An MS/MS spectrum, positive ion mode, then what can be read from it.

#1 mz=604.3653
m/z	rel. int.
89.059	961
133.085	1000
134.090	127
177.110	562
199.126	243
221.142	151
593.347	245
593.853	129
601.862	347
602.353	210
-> Best ion formula, uncertain: C30H54NO11+. This scan alone may not settle the call. RT = 215 s

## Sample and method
Sample origin: Homo sapiens
Acquired on: maXis impact HD
Sample: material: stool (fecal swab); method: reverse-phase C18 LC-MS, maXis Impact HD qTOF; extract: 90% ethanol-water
Project: American Gut Phase 1 - Metabolomics
Tags: human, stool, fecal, metabolome
